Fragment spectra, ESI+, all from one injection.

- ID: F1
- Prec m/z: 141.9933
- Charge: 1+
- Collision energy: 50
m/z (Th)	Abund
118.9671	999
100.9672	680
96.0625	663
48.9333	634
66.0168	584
Reads as inorganic or metal-containing ion. (p = 0.65) The spectrum may be mixed. Elutes at 15.4 min.

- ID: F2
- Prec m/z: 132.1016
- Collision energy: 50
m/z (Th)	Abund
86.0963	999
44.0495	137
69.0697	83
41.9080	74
[M+H]+ of C6H13NO2; probably Leucine, CC(C)CC(N)C(=O)O or a near isomer. Class: Carboxylic acids and derivatives. (p = 0.82). Elutes at 15.4 min.
Peak assignments: 86.0963 C5H12N+; 69.0697 C5H9+; 44.0495 C2H6N+
Possible structures for C6H13NO2 [M+H]+ (probability): Leucine, CC(C)CC(N)C(=O)O (0.82); something else (0.18)

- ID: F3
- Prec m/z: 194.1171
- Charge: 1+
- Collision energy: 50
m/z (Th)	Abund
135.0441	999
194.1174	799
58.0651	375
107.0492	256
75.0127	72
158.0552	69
Neutral losses: C3H9N to 135.0441. Elutes at 15.4 min.

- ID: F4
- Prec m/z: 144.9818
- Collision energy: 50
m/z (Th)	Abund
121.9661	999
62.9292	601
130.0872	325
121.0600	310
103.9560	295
Reads as inorganic or metal-containing ion. (p = 0.65) The spectrum may be mixed. Elutes at 15.4 min.

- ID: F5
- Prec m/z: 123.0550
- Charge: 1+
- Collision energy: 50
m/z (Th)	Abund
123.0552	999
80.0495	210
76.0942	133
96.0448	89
Ion C6H7N2O+, likely [M+H]+ of C6H6N2O; structure open. (p = 0.75). Elutes at 15.4 min.
Peak assignments: 123.0552 C6H7N2O+ (precursor); 96.0448 C5H6NO+; 80.0495 C5H6N+
Possible structures for C6H6N2O [M+H]+ (probability): Nicotinamide, NC(=O)c1cccnc1 (0.32); Isonicotinamide, NC(=O)c1ccncc1 (0.12); something else (0.56)

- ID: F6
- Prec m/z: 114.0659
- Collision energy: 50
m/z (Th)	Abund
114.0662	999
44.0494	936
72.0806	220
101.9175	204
Ion C4H8N3O+, likely [M+H]+ of C4H7N3O; structure open. (p = 0.73) The spectrum may be mixed. Elutes at 15.4 min.
Peak assignments: 114.0662 C4H8N3O+ (precursor); 44.0494 C2H6N+
Possible structures for C4H7N3O [M+H]+ (probability): Creatinine, CN1CC(=O)NC1=N (0.26); something else (0.74)

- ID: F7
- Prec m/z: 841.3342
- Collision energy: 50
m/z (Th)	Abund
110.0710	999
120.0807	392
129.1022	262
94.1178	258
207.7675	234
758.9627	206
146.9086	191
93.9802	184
Unknown. The spectrum may be mixed. Elutes at 15.4 min.

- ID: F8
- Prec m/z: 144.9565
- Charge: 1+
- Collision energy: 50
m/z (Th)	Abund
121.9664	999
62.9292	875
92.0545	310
Reads as inorganic or metal-containing ion. (p = 0.80). Elutes at 15.4 min.

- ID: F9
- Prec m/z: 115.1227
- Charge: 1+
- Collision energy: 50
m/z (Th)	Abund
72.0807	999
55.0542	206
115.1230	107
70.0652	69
Ion C6H15N2+, likely [M+H]+ of C6H14N2; structure open. (p = 0.74). Elutes at 15.4 min.
Peak assignments: 115.1230 C6H15N2+ (precursor); 72.0807 C4H10N+; 70.0652 C4H8N+; 55.0542 C4H7+
Possible structures for C6H14N2 [M+H]+ (probability): 2,4,5-trimethylimidazolidine, CC1NC(C)C(C)N1 (0.05); 2-methyl-1,3-diazepane, CC1NCCCCN1 (0.04); N'-ethenylbutane-1,4-diamine, C=CNCCCCN (0.04); 2-(aziridin-1-yl)-2-methylpropan-1-amine, CC(C)(CN)N1CC1 (0.03); something else (0.84)

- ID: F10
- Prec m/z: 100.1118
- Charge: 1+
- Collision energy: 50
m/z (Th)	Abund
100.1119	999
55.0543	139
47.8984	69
Composition C6H14N+; not identified further. This scan alone may not settle the call. (p = 0.98). Elutes at 15.4 min.
Peak assignments: 100.1119 C6H14N+ (precursor); 55.0543 C4H7+

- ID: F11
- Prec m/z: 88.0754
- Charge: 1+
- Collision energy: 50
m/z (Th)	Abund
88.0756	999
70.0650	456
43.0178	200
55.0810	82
Ion C4H10NO+, likely [M+H]+ of C4H9NO; structure open. (p = 0.79). Elutes at 15.4 min.
Peak assignments: 88.0756 C4H10NO+ (precursor); 70.0650 C4H8N+; 43.0178 C2H3O+

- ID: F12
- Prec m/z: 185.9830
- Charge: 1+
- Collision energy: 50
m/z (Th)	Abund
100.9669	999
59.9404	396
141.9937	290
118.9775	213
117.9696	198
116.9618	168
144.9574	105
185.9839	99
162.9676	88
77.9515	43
Reads as inorganic or metal-containing ion. (p = 0.80). Elutes at 15.4 min.

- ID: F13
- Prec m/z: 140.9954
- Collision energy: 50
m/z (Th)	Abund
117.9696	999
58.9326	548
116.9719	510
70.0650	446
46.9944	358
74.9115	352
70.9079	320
Reads as inorganic or metal-containing ion. This scan alone may not settle the call. (p = 0.78) The spectrum may be mixed. Elutes at 15.4 min.

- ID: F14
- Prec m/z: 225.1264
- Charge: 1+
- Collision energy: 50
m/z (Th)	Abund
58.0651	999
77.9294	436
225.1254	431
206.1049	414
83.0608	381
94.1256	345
Composition C8H21N2O3S+; not identified further. This scan alone may not settle the call. (p = 0.98). Elutes at 15.4 min.
Peak assignments: 225.1254 C8H21N2O3S+ (precursor); 83.0608 C4H7N2+; 58.0651 C3H8N+
Possible structures for C8H21N2O3S [M]+ (probability): 3-aminopropyl-dimethyl-(3-sulfopropyl)azanium, C[N+](C)(CCCN)CCCS(=O)(=O)O (0.30); something else (0.70)

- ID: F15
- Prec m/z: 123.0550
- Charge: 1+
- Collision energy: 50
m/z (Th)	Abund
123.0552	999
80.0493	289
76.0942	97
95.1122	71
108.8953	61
Ion C6H7N2O+, likely [M+H]+ of C6H6N2O; structure open. (p = 0.75). Elutes at 15.4 min.
Peak assignments: 123.0552 C6H7N2O+ (precursor); 80.0493 C5H6N+
Possible structures for C6H6N2O [M+H]+ (probability): Nicotinamide, NC(=O)c1cccnc1 (0.32); Isonicotinamide, NC(=O)c1ccncc1 (0.10); 4H-pyrrolo[1,2-e][1,2,5]oxadiazine, C1=NOc2cccn2C1 (0.05); something else (0.53)

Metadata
Acquired on: Thermo Orbitrap Exploris 240
Sample: run type: blank
Title: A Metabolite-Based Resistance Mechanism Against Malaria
